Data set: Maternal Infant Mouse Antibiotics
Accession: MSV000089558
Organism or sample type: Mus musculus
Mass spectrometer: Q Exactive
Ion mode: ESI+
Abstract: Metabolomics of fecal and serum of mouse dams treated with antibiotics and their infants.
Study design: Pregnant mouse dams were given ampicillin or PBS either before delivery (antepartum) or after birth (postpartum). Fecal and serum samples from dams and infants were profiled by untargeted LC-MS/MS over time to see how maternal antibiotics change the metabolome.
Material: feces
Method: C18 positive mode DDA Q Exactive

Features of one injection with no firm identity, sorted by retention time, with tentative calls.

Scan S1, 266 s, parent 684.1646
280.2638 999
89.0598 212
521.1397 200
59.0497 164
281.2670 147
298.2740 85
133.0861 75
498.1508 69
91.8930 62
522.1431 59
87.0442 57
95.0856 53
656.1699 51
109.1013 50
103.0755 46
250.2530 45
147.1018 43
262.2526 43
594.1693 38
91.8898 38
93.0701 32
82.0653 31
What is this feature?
Ranked ion formulas (unconfirmed): C22H38NO21S+ (score 0.29, explains 87%). Low-mass fragments fit 133.0861 C6H13O3+, 95.0856 C7H11+, 89.0598 C4H9O2+, 87.0442 C4H7O2+, 59.0497 C3H7O+.

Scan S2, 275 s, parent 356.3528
356.3526 999 C22H46NO2+ precursor
85.0286 171 C4H5O2+
323.2584 138
95.0857 65 C7H11+
81.0702 63 C6H9+
93.0699 45 C7H9+
216.1964 40 C12H26NO2+
175.1120 39
109.1014 39 C8H13+
69.0702 39 C5H9+
107.0856 36 C8H11+
133.1014 32 C10H13+
305.2482 31
119.0858 31 C9H11+
149.1326 30 C11H17+
137.0963 29 C9H13O+
79.0545 29 C6H7+
121.1013 29
83.0858 27 C6H11+
147.1171 26 C11H15+
135.1170 25 C10H15+
67.0547 25 C5H7+
Annotation?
Ion C22H46NO2+, likely [M]+ of C22H46NO2; structure open. Likely class: Fatty Acyls. Confidence 0.72.

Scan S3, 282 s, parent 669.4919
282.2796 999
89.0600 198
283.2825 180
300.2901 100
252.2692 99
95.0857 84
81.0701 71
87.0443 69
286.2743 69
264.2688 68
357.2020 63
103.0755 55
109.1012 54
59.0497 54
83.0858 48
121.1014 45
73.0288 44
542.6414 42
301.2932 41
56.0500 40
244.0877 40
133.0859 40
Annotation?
The ion is C36H70NaO9+. Another ion of the same compound would help confirm this. Some main peaks are unassigned, so the spectrum may be mixed.

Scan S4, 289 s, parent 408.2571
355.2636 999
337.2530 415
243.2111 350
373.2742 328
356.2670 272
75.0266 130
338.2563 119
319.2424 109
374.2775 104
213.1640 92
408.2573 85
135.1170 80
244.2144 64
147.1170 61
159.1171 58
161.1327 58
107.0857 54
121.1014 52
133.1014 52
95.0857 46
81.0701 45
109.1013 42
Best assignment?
Low-mass fragments fit 161.1327 C12H17+, 159.1171 C12H15+, 147.1170 C11H15+, 135.1170 C10H15+, 133.1014 C10H13+, 107.0857 C8H11+.

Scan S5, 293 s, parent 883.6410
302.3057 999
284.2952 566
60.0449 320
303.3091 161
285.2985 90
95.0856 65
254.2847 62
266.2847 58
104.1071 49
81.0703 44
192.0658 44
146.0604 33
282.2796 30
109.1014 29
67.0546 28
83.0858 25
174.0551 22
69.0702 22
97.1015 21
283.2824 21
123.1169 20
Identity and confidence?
Low-mass fragments fit 95.0856 C7H11+, 60.0449 C2H6NO+.

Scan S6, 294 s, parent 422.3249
85.0287 999 C4H5O2+
422.3269 303 C23H45NNaO4+ precursor
95.0857 245 C7H11+
81.0702 227 C6H9+
60.0813 193 C3H10N+
67.0547 173 C5H7+
109.1014 153 C8H13+
149.0965 77 C10H13O+
123.1171 69 C9H15+
86.0320 51
195.1235 40
93.0701 34
144.1021 33
69.0703 33
107.0857 33
121.1014 33
189.1275 31
133.1014 28
83.0857 27
55.0548 24
79.0546 23
151.0756 21
Identity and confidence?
A weak lead: CAR 16:0, C23H45NO4, [M+Na]+. Another ion of the same compound would help confirm this. Confidence 0.54.

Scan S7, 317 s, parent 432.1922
414.1816 999 C25H24N3O3+ (H2O lost)
432.1923 958 C25H26N3O4+ precursor
177.0912 451 C11H13O2+
119.0858 441 C9H11+
404.1977 418 C24H26N3O3+ (CO lost)
344.1761 398 C22H22N3O+ (C3H4O3 lost)
386.1868 382 C24H24N3O2+ (CH2O2 lost)
415.1858 364
153.0549 360 C8H9O3+
137.0599 359 C8H9O2+
372.1707 328 C23H22N3O2+ (C2H4O2 lost)
389.1731 312 C23H23N3O3+•
163.0756 278 C10H11O2+
81.0701 270 C6H9+
308.1496 260
251.1182 243 C16H15N2O+
93.0700 227 C7H9+
95.0856 224 C7H11+
191.1068 181 C12H15O2+
405.2010 179
109.1014 173 C8H13+
417.1689 164 C24H23N3O4+•
Best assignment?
Ion formula probably C25H26N3O4+. Confidence 0.55.

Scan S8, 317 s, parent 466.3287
327.2898 999 C20H39O3+
62.0606 858 C2H8NO+
313.2743 645 C19H37O3+
155.0105 555 C3H8O5P+
189.1277 408 C13H17O+
95.0857 375 C7H11+
98.9843 369 H4O4P+
149.0965 359 C10H13O+
57.0705 333 C4H9+
83.0858 304 C6H11+
81.0701 256 C6H9+
71.0859 252 C5H11+
97.1014 247 C7H13+
85.1015 209 C6H13+
69.0703 208 C5H9+
173.0212 187 C3H10O6P+
75.0444 181 C3H7O2+
109.1014 178 C8H13+
67.0546 135 C5H7+
57.0340 129 C3H5O+
314.2778 117
296.2950 110 C19H38NO+
Annotation?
A weak lead: LPE O-18:1, C23H48NO6P, [M+H]+. Confidence 0.51.

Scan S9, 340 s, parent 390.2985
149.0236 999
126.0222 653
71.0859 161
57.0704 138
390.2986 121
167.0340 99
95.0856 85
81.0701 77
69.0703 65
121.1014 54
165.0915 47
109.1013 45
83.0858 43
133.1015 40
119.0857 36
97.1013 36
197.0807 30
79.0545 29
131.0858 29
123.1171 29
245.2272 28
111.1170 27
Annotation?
Ion formula probably C22H41NNaO3+. Another ion of the same compound would help confirm this.

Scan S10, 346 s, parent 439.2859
85.0286 999 C4H5O2+
189.1276 687 C13H17O+
151.0756 553 C9H11O2+
149.0964 336 C10H13O+
95.0857 254 C7H11+
165.0913 222 C10H13O2+
81.0702 208 C6H9+
109.1014 201 C8H13+
191.1069 198 C12H15O2+
121.1014 138
107.0857 124 C8H11+
175.1125 116 C12H15O+
93.0701 111 C7H9+
135.1169 109 C10H15+
203.1439 107 C14H19O+
190.1308 107
60.0812 105
123.1170 99 C9H15+
147.1172 92 C11H15+
161.1329 81 C12H17+
133.1014 79 C10H13+
439.2831 77 C28H39O4+ precursor
Which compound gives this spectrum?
Ion C28H39O4+, likely [M+H]+ of C28H38O4; structure open. Confidence 0.70.

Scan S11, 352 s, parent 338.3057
264.2689 999 C18H34N+ (C3H6O2 lost)
265.2723 198
252.2689 110 C17H34N+ (C4H6O2 lost)
89.0599 75
83.0494 65 C5H7O+
133.1014 65 C10H13+
151.0967 61
151.1120 61 C10H15O+
81.0701 50 C6H9+
82.0653 48 C5H8N+
93.0701 44 C7H9+
95.0857 42 C7H11+
152.1001 41
109.1014 39
282.2792 36
107.0857 34
67.0547 29
338.3063 29 C21H40NO2+ precursor
320.2952 28
121.1012 26
74.0604 26
253.2721 24
Which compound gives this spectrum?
A weak lead: Cer 21:1;O2, C21H41NO3, [M+H-H2O]+. Confidence 0.51.

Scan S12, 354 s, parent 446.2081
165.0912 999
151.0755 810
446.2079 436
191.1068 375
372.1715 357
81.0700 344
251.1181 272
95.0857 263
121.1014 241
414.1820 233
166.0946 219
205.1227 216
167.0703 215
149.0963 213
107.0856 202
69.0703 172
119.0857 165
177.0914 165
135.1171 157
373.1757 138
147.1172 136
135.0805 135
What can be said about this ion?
Ranked ion formulas (unconfirmed): C26H28N3O4+ (score 0.88, explains 96%). If right, neutral C26H27N3O4, [M+H]+. If C26H28N3O4+: assigned ions: 414.1820 C25H24N3O3+, 372.1715 C23H22N3O2+, 251.1181 C16H15N2O+, 205.1227 C13H17O2+, 191.1068 C12H15O2+, 177.0914 C11H13O2+, 167.0703 C9H11O3+, 165.0912 C10H13O2+, 151.0755 C9H11O2+, 149.0963 C10H13O+, 147.1172 C11H15+, 135.1171 C10H15+, 135.0805 C9H11O+, 119.0857 C9H11+, 107.0856 C8H11+, 95.0857 C7H11+, 81.0700 C6H9+, 69.0703 C5H9+. Losses from the precursor: CH4O to 414.1820.

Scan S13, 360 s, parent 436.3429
91.0544 999 C7H7+
131.0858 933 C10H11+
81.0702 898 C6H9+
93.0701 883 C7H9+
67.0547 859 C5H7+
95.0857 842 C7H11+
119.0857 698 C9H11+
105.0701 654 C8H9+
145.1014 620 C11H13+
117.0701 610 C9H9+
79.0546 609 C6H7+
133.1014 588 C10H13+
171.1171 540 C13H15+
57.0341 516 C3H5O+
143.0858 512 C11H11+
121.1014 505
129.0701 468 C10H9+
107.0857 465 C8H11+
157.1015 428 C12H13+
159.1171 422 C12H15+
109.1014 395 C8H13+
173.1327 380 C13H17+
Identity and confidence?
A weak lead: MG 23:5, C26H42O4, [M+NH4]+. Confidence 0.64.

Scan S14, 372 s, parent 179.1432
179.1434 999 C12H19O+ precursor
111.9686 739
95.0857 624 C7H11+ (C5H8O lost)
81.0702 599 C6H9+ (C6H10O lost)
67.0547 487 C5H7+
97.0650 325 C6H9O+ (C6H10 lost)
133.1013 319 C10H13+ (C2H6O lost)
93.0702 312 C7H9+ (C5H10O lost)
91.0544 310 C7H7+ (C5H12O lost)
83.0494 297 C5H7O+ (C7H12 lost)
79.0545 294 C6H7+
119.0858 225 C9H11+ (C3H8O lost)
161.1328 222 C12H17+ (H2O lost)
135.1171 222 C10H15+ (C2H4O lost)
116.9721 193
119.0494 188
73.0288 183
139.9635 179
89.0599 175
123.0807 172 C8H11O+ (C4H8 lost)
105.0701 169 C8H9+ (C4H10O lost)
113.9640 166
What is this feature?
The ion is C12H19O+. Possibly formed in the source. Confidence 0.99.

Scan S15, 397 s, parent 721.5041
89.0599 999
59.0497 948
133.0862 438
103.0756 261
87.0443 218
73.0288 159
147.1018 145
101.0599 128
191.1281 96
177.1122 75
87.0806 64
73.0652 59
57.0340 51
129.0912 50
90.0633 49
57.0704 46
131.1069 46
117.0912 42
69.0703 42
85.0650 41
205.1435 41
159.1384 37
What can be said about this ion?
Ranked ion formulas (unconfirmed): C38H74O10P+ (score 0.17, explains 97%). Low-mass fragments fit 147.1018 C7H15O3+, 133.0862 C6H13O3+, 103.0756 C5H11O2+, 101.0599 C5H9O2+, 89.0599 C4H9O2+, 87.0806 C5H11O+, 87.0443 C4H7O2+, 73.0652 C4H9O+, 73.0288 C3H5O2+, 59.0497 C3H7O+, 57.0340 C3H5O+.

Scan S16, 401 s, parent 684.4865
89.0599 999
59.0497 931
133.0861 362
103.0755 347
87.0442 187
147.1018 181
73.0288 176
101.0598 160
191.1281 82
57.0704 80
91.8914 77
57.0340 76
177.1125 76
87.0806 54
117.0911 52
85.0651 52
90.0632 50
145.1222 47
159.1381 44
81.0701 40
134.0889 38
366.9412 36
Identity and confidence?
Low-mass fragments fit 147.1018 C7H15O3+, 133.0861 C6H13O3+, 117.0911 C6H13O2+, 103.0755 C5H11O2+, 101.0598 C5H9O2+, 89.0599 C4H9O2+, 87.0806 C5H11O+, 87.0442 C4H7O2+, 85.0651 C5H9O+, 73.0288 C3H5O2+, 59.0497 C3H7O+, 57.0704 C4H9+, 57.0340 C3H5O+.

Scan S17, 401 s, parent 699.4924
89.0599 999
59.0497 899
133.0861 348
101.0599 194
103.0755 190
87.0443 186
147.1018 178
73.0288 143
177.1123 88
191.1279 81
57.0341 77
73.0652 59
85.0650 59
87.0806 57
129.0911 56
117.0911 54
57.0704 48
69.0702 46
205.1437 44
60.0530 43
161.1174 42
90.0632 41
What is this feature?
Ranked ion formulas (unconfirmed): C36H67N4O9+ (score 0.10, explains 97%). Low-mass fragments fit 147.1018 C7H15O3+, 133.0861 C6H13O3+, 129.0911 C7H13O2+, 117.0911 C6H13O2+, 103.0755 C5H11O2+, 101.0599 C5H9O2+, 89.0599 C4H9O2+, 87.0806 C5H11O+, 87.0443 C4H7O2+, 85.0650 C5H9O+, 73.0652 C4H9O+, 73.0288 C3H5O2+, 59.0497 C3H7O+, 57.0341 C3H5O+.

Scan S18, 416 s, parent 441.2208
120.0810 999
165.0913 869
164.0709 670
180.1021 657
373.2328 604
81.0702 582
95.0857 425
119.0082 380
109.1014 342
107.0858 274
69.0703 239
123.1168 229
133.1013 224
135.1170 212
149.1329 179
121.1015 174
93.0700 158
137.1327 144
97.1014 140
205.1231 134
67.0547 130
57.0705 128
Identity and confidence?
Ranked ion formulas (unconfirmed): C25H33N2O3S+ (score 0.36, explains 88%). Low-mass fragments fit 165.0913 C10H13O2+, 149.1329 C11H17+, 137.1327 C10H17+, 135.1170 C10H15+, 133.1013 C10H13+, 123.1168 C9H15+, 120.0810 C8H10N+, 109.1014 C8H13+, 107.0858 C8H11+, 97.1014 C7H13+, 95.0857 C7H11+, 93.0700 C7H9+, 81.0702 C6H9+, 69.0703 C5H9+, 67.0547 C5H7+, 57.0705 C4H9+.

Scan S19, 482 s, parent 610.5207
264.2689 999 C18H34N+
265.2728 185
81.0702 106 C6H9+
262.2533 93 C18H32N+
282.2791 77 C18H36NO+
109.1014 74 C8H13+
93.0701 72 C7H9+
95.0855 72 C7H11+
121.1013 70
82.0655 70 C5H8N+
69.0702 61 C5H9+
135.1169 42 C10H15+
133.1009 41 C10H13+
252.2694 41 C17H34N+
177.0547 40
131.0860 38
67.0546 37
336.6936 35
269.8185 35
528.1810 34
57.0705 33
79.0544 33
Which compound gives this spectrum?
Ion formula probably C40H68NO3+. Confidence 0.55.

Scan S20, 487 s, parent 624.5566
264.2690 999 C18H34N+
265.2725 195
252.2688 134 C17H34N+
282.2796 93 C18H36NO+
81.0702 36
95.0857 27
69.0703 24
135.1171 23
93.0701 23
283.2830 23
59.0497 21
121.1013 21
Best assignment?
Ion formula probably C38H74NO5+. Likely class: Sphingolipids. Confidence 0.86.

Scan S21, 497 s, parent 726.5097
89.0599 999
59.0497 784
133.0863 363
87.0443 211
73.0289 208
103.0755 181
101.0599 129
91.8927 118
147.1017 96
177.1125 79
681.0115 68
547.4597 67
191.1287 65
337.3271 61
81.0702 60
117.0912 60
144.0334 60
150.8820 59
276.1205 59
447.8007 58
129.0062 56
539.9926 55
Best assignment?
Ranked ion formulas (unconfirmed): C40H73NO8P+ (score 0.15, explains 79%). Low-mass fragments fit 147.1017 C7H15O3+, 133.0863 C6H13O3+, 117.0912 C6H13O2+, 103.0755 C5H11O2+, 101.0599 C5H9O2+, 89.0599 C4H9O2+, 87.0443 C4H7O2+, 81.0702 C6H9+, 73.0289 C3H5O2+, 59.0497 C3H7O+.

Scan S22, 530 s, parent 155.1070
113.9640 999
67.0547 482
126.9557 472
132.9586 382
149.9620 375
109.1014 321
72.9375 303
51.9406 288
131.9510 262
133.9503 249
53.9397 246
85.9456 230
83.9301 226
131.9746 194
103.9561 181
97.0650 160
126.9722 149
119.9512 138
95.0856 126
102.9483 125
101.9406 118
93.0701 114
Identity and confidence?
The ion is C9H15O2+. This scan alone may not settle the call. Some main peaks are unassigned, so the spectrum may be mixed.
